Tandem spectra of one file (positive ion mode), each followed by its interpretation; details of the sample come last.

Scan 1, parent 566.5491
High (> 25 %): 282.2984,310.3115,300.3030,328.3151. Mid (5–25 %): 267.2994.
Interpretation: Composition C36H72NO3+; not identified further. A better scan would help confirm this. Much of the strong signal is not assigned to this ion. tR 3756 s.

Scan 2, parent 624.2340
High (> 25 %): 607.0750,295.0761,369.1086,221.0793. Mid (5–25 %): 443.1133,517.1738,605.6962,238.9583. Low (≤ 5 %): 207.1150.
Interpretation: Likely siloxane background ion. A better scan would help confirm this. Confidence 0.93. tR 3751 s.

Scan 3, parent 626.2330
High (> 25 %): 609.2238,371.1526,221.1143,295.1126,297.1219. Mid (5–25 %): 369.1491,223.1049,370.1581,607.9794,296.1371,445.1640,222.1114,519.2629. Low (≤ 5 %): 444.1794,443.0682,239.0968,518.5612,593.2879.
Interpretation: Likely siloxane background ion. A better scan would help confirm this. Confidence 0.93. tR 3754 s.

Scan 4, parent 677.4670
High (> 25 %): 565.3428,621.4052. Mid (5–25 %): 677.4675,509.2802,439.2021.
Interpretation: Tentative composition C43H66O4P+. Confidence 0.52. tR 3749 s.
Peak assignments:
  677.4675: C43H66O4P+ (precursor)
  621.4052: C39H58O4P+ loss of C4H8
  565.3428: C35H50O4P+
  509.2802: C31H42O4P+
  439.2021: C26H32O4P+

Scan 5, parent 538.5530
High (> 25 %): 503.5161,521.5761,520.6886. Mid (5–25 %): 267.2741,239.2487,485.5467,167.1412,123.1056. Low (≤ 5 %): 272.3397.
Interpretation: Tentative composition C35H72NO2+. tR 3741 s.

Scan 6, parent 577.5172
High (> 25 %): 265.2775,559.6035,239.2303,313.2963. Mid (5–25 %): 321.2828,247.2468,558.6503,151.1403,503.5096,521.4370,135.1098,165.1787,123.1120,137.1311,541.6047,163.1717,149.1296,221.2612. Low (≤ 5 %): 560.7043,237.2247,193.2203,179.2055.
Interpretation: Composition C37H69O4+; not identified further. A better scan would help confirm this. tR 3737 s.

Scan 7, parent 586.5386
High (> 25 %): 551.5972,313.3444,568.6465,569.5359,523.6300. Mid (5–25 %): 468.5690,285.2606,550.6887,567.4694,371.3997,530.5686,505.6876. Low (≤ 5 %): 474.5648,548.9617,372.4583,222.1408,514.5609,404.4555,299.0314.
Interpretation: Tentative composition C35H72NO5+. tR 3722 s.

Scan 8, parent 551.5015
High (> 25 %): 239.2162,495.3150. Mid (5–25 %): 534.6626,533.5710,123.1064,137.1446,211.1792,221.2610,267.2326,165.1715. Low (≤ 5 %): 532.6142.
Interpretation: Tentative composition C35H67O4+. tR 3721 s.

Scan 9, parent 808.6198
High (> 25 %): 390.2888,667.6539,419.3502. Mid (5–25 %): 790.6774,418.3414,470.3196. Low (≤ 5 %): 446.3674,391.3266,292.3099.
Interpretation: Tentative composition C47H87NO7P+. Class: Glycerophospholipids. A better scan would help confirm this. Confidence 0.82. tR 3758 s.
Peak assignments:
  419.3502: C27H47O3+

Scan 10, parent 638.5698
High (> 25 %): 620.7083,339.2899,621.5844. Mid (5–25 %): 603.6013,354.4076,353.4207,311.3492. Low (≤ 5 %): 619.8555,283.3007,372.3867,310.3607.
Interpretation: Tentative composition C39H76NO5+. Much of the strong signal is not assigned to this ion. tR 3745 s.

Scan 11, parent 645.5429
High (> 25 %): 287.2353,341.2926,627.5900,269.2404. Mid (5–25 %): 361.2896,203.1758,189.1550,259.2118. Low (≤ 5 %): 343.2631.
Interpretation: Ion C41H73O5+, likely [M+H]+ of C41H72O5; structure open. Much of the strong signal is not assigned to this ion. tR 3757 s.

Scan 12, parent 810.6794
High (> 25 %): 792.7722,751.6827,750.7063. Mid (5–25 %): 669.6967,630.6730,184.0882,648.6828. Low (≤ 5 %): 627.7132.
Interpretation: Tentative composition C48H92NO8+. A better scan would help confirm this. Much of the strong signal is not assigned to this ion. tR 3726 s.

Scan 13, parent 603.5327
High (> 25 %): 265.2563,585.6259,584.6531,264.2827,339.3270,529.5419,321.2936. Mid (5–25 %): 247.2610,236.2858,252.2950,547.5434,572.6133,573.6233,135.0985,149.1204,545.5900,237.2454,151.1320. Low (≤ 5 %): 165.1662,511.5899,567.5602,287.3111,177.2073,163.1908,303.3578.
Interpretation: Tentative composition C39H71O4+. tR 3756 s.

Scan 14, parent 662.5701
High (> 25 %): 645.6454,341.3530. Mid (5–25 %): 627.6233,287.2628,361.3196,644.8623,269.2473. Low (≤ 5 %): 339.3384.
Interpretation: Composition C41H76NO5+; not identified further. A better scan would help confirm this. Much of the strong signal is not assigned to this ion. tR 3752 s.

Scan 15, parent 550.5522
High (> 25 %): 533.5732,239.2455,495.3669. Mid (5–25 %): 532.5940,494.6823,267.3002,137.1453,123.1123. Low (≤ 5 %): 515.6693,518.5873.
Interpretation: Tentative composition C36H72NO2+. A better scan would help confirm this. Much of the strong signal is not assigned to this ion. tR 3742 s.

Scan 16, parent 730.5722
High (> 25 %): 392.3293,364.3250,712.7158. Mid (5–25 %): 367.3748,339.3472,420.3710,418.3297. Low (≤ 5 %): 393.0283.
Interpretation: Composition C41H81NO7P+; not identified further. Class: Glycerophospholipids. A better scan would help confirm this. Confidence 0.97. tR 3724 s.

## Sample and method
Species: Homo sapiens
MS platform: LTQ Orbitrap Velos
Method: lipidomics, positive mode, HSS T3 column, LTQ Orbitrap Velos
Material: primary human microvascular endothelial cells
Time: 0 h
Treatment: icMERS-CoV infection
Extract: MPLEx chloroform phase (lipids)
Project: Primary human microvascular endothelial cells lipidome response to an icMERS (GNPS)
Keywords: omics, lipidomics, MERS-CoV
Repository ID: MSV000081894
